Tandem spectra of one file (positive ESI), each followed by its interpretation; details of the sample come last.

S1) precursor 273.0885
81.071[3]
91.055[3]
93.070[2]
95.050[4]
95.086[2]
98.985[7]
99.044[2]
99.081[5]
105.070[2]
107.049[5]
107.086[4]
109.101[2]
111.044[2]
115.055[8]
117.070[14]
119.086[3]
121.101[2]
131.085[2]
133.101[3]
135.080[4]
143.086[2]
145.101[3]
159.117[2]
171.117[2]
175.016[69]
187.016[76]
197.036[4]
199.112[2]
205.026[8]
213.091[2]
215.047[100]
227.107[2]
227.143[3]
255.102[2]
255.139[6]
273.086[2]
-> Best ion formula, uncertain: C12H18O5P+. RT = 418 s.
Peak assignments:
  98.985 H4O4P+ (C12H14O lost)
  99.081 C6H11O+ (C6H7O4P lost)
  107.049 C7H7O+ (C5H11O4P lost)
  115.055 C9H7+ (C3H11O5P lost)
  117.070 C9H9+ (C3H9O5P lost)
  135.080 C9H11O+ (C3H7O4P lost)
  175.016 C6H8O4P+ (C6H10O lost)
  187.016 C7H8O4P+ (C5H10O lost)
  197.036 C9H10O3P+ (C3H8O2 lost)
  205.026 C7H10O5P+ (C5H8 lost)
  215.047 C9H12O4P+ (C3H6O lost)
  273.086 precursor

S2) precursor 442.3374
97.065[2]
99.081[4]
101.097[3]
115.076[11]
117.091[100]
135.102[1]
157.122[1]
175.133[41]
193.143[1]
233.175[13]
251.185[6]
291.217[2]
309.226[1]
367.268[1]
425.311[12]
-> [M+NH4]+ of C21H44O8, probably PPG (7), CC(O)COC(C)COC(C)COC(C)COC(C)COC(C)COC(C)CO. RT = 419 s.
Peak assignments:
  99.081 C6H11O+
  115.076 C6H11O2+
  117.091 C6H13O2+
  175.133 C9H19O3+
  233.175 C12H25O4+
  251.185 C12H27O5+ (C9H21NO3 lost)
  425.311 C21H45O8+ (NH3 lost)
Candidates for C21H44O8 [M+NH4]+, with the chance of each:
  PPG (7), CC(O)COC(C)COC(C)COC(C)COC(C)COC(C)COC(C)CO (0.76)
  CC(O)COCC(C)OCC(C)OCC(C)OCC(C)OCC(C)OCC(C)O (0.04)
  other (0.20)

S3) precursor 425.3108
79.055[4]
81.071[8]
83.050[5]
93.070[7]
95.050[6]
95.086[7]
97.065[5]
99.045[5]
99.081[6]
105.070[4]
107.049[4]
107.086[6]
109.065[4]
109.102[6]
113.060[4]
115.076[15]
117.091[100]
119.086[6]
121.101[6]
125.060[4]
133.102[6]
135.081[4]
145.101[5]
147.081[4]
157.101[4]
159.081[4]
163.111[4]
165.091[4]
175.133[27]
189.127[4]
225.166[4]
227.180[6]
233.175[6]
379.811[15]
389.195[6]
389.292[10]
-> Likely PPG (7), CC(O)COC(C)COC(C)COC(C)COC(C)COC(C)COC(C)CO or a close isomer (C21H44O8, [M+H]+). RT = 419 s.
Peak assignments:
  81.071 C6H9+
  83.050 C5H7O+
  93.070 C7H9+
  95.050 C6H7O+
  95.086 C7H11+
  97.065 C6H9O+
  99.045 C5H7O2+
  99.081 C6H11O+
  105.070 C8H9+
  107.086 C8H11+
  109.065 C7H9O+
  109.102 C8H13+
  115.076 C6H11O2+
  117.091 C6H13O2+
  119.086 C9H11+
  121.101 C9H13+
  125.060 C7H9O2+
  133.102 C10H13+
  135.081 C9H11O+
  145.101 C11H13+
  157.101 C12H13+
  165.091 C10H13O2+
  175.133 C9H19O3+
  189.127 C13H17O+
  227.180 C17H23+ (C4H22O8 lost)
  233.175 C12H25O4+ (C9H20O4 lost)
Candidates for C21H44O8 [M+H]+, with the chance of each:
  PPG (7), CC(O)COC(C)COC(C)COC(C)COC(C)COC(C)COC(C)CO (0.29)
  CC(O)COCC(C)OCC(C)OCC(C)OCC(C)OCC(C)OCC(C)O (0.05)
  OCCCOCCCOCCCOCCCOCCCOCCCOCCCO (0.04)
  other (0.62)

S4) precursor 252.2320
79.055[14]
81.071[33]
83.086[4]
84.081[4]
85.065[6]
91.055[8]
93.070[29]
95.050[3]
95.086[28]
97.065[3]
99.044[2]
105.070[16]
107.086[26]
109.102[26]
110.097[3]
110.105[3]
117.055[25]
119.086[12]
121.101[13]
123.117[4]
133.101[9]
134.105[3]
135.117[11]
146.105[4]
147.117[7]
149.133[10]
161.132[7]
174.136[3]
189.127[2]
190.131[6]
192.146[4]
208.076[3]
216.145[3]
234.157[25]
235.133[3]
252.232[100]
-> Likely formula C16H29NO ([M+H]+, ion C16H30NO+). RT = 421 s.
Peak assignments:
  79.055 C6H7+ (C10H23NO lost)
  81.071 C6H9+ (C10H21NO lost)
  83.086 C6H11+ (C10H19NO lost)
  84.081 C5H10N+ (C11H20O lost)
  85.065 C5H9O+ (C11H21N lost)
  91.055 C7H7+ (C9H23NO lost)
  93.070 C7H9+ (C9H21NO lost)
  95.050 C6H7O+ (C10H23N lost)
  95.086 C7H11+ (C9H19NO lost)
  97.065 C6H9O+ (C10H21N lost)
  105.070 C8H9+ (C8H21NO lost)
  107.086 C8H11+ (C8H19NO lost)
  109.102 C8H13+ (C8H17NO lost)
  110.097 C7H12N+ (C9H18O lost)
  119.086 C9H11+ (C7H19NO lost)
  121.101 C9H13+ (C7H17NO lost)
  123.117 C9H15+ (C7H15NO lost)
  133.101 C10H13+ (C6H17NO lost)
  135.117 C10H15+ (C6H15NO lost)
  149.133 C11H17+ (C5H13NO lost)
  252.232 precursor

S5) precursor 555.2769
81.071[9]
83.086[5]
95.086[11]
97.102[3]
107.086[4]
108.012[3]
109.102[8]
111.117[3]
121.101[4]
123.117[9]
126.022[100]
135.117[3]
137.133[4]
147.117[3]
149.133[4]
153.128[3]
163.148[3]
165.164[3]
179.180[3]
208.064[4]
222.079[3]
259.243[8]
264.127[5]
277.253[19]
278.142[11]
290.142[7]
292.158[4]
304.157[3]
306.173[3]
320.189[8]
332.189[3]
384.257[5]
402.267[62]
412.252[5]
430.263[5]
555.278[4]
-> Likely formula C24H46N2O8S2 ([M+H]+, ion C24H47N2O8S2+). RT = 423 s.
Peak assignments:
  81.071 C6H9+
  83.086 C6H11+
  95.086 C7H11+
  109.102 C8H13+
  123.117 C9H15+
  126.022 C2H8NO3S+
  137.133 C10H17+
  259.243 C19H31+
  264.127 C11H22NO4S+
  277.253 C19H33O+
  278.142 C12H24NO4S+
  320.189 C15H30NO4S+
  384.257 C21H38NO3S+ (C3H9NO5S lost)
  402.267 C21H40NO4S+ (C3H7NO4S lost)
  412.252 C22H38NO4S+ (C2H9NO4S lost)
  430.263 C22H40NO5S+ (C2H7NO3S lost)
  555.278 precursor

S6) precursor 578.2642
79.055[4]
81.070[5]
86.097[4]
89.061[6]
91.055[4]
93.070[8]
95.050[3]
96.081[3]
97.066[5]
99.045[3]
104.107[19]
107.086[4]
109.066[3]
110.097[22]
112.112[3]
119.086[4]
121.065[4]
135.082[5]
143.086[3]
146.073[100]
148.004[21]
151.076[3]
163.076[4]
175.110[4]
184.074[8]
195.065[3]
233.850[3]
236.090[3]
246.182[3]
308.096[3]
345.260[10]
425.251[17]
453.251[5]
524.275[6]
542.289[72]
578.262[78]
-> Losses from the precursor: HCl to 542.289. Small ions: 110.097 C7H12N+, 104.107 C5H14NO+, 93.070 C7H9+. RT = 424 s

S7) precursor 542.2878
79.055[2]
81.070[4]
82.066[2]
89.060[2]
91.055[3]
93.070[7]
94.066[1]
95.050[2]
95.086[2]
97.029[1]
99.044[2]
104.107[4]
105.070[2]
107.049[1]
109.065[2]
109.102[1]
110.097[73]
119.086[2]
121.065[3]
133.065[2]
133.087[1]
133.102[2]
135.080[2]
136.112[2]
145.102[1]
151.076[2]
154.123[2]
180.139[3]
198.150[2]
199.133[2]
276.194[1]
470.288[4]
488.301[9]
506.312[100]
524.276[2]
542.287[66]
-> Composition C29H45KNO6+; not identified further. Another ion of the same compound would help confirm this. RT = 425 s

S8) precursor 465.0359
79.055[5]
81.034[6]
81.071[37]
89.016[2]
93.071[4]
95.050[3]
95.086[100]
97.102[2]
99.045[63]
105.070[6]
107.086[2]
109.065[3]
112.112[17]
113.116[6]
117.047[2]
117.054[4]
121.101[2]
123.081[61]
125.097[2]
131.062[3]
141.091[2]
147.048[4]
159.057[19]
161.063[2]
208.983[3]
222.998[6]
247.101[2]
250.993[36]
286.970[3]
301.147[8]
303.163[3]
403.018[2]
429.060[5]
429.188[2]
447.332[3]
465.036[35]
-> Small ions: 123.081 C8H11O+, 112.112 C7H14N+, 105.070 C8H9+, 99.045 C5H7O2+, 95.086 C7H11+, 81.071 C6H9+, 81.034 C5H5O+. RT = 426 s

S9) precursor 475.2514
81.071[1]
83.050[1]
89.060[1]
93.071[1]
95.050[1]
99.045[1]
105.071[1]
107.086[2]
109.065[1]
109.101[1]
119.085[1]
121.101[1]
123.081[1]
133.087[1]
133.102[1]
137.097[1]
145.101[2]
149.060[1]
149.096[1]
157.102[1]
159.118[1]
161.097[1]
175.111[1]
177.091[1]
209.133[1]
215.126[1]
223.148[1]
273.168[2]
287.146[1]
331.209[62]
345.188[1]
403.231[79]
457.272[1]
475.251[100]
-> Likely formula C21H40O10 ([M+Na]+, ion C21H40NaO10+). RT = 427 s.
Peak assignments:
  331.209 C15H32NaO6+ (C6H8O4 lost)
  403.231 C18H36NaO8+ (C3H4O2 lost)
  475.251 precursor

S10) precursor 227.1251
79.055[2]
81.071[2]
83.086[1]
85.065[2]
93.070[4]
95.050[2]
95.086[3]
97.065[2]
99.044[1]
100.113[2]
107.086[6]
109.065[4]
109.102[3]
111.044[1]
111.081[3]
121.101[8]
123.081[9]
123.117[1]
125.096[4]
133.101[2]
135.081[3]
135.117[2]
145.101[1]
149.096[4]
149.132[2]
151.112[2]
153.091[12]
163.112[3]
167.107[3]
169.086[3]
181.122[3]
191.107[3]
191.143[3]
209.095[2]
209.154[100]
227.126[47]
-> Best ion formula, uncertain: C10H20NaO4+. A better scan would help confirm this. Some main peaks are unassigned, so the spectrum may be mixed. RT = 430 s

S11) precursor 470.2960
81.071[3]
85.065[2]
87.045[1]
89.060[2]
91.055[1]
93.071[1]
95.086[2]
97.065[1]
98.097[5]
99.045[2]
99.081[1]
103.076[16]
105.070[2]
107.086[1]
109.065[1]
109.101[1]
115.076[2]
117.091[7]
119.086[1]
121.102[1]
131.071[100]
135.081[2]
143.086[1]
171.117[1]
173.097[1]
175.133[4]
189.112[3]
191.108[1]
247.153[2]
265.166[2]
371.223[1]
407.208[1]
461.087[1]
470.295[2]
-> Best ion formula, uncertain: C21H44NO10+. RT = 432 s.
Peak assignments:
  103.076 C5H11O2+
  117.091 C6H13O2+
  131.071 C6H11O3+
  175.133 C9H19O3+
  470.295 precursor

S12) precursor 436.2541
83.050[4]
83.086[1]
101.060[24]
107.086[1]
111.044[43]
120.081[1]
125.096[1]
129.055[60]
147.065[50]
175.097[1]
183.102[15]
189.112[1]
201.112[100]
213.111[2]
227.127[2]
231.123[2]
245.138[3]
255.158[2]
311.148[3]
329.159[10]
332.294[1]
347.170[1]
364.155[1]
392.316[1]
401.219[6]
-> [M+NH4]+ of C20H34O9, probably (AA-BD)2 linear, O=C(O)CCCCC(=O)OCCCCOC(=O)CCCCC(=O)OCCCCO. RT = 435 s.
Peak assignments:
  83.050 C5H7O+
  101.060 C5H9O2+ (piece *CCCCC(=O)O)
  111.044 C6H7O2+
  129.055 C6H9O3+
  147.065 C6H11O4+ (piece *OC(=O)CCCCC(=O)O)
  183.102 C10H15O3+
  201.112 C10H17O4+
  401.219 C20H33O8+ (H2O + NH3 lost)
Candidates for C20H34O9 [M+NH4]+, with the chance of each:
  (AA-BD)2 linear, O=C(O)CCCCC(=O)OCCCCOC(=O)CCCCC(=O)OCCCCO (0.82)
  other (0.18)

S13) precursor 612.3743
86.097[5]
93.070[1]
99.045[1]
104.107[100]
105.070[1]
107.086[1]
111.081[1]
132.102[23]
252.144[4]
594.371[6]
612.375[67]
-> Small ions: 132.102 C6H14NO2+, 104.107 C5H14NO+, 86.097 C5H12N+. RT = 439 s

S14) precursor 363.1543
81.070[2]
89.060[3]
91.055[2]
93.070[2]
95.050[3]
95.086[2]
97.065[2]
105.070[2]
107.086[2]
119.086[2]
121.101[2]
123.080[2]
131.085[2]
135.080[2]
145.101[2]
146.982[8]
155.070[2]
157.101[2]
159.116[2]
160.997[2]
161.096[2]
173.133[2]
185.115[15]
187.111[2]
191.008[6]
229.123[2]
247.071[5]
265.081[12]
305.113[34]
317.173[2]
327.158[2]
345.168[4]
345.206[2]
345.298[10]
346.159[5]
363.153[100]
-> Best ion formula, uncertain: C14H29NaO7P+. Another ion of the same compound would help confirm this. RT = 450 s.
Peak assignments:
  81.070 C6H9+
  89.060 C4H9O2+
  91.055 C7H7+
  93.070 C7H9+
  95.050 C6H7O+
  95.086 C7H11+
  97.065 C6H9O+
  105.070 C8H9+
  107.086 C8H11+
  119.086 C9H11+
  121.101 C9H13+
  123.080 C8H11O+
  131.085 C10H11+
  135.080 C9H11O+
  145.101 C11H13+
  146.982 C2H5NaO4P+
  155.070 C8H11O3+
  157.101 C12H13+
  159.116 C12H15+
  160.997 C3H7NaO4P+
  161.096 C11H13O+
  173.133 C13H17+ (CH12NaO7P lost)
  185.115 C8H18NaO3+ (C6H11O4P lost)
  187.111 C13H15O+ (CH14NaO6P lost)
  191.008 C4H9NaO5P+ (C10H20O2 lost)
  247.071 C8H17NaO5P+ (C6H12O2 lost)
  265.081 C8H19NaO6P+ (C6H10O lost)
  305.113 C11H23NaO6P+ (C3H6O lost)
  327.158 C13H28O7P+ (CHNa lost)
  363.153 precursor

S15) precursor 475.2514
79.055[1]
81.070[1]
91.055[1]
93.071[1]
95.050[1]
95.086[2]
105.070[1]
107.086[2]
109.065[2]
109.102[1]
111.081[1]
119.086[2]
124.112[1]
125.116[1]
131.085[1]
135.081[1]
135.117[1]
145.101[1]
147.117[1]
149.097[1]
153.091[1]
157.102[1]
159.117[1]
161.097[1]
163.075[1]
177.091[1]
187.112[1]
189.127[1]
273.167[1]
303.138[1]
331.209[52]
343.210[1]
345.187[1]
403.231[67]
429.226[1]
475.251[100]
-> Likely formula C21H40O10 ([M+Na]+, ion C21H40NaO10+). Class: Carboxylic acids and derivatives. RT = 457 s.
Peak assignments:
  331.209 C15H32NaO6+ (C6H8O4 lost)
  403.231 C18H36NaO8+ (C3H4O2 lost)
  475.251 precursor

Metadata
Source given for the study: environmental samples
MS platform: Q Exactive
Study design: Coastal seawater dissolved organic matter extracted by solid phase (PPL) from Hawaii sites was profiled by non-targeted LC-MS/MS. Samples come from two surveys (SMART and MBHUI) with blanks and QC runs.
Preparation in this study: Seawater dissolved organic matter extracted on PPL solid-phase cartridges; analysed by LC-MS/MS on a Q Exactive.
Sample metadata: material: seawater dissolved organic matter (PPL extract); setting: coastal survey (SMART); extract: PPL solid phase extraction
Data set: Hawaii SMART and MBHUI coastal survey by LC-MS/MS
Keywords: DOM, Hawaii, Non-targeted LC-MS/MS
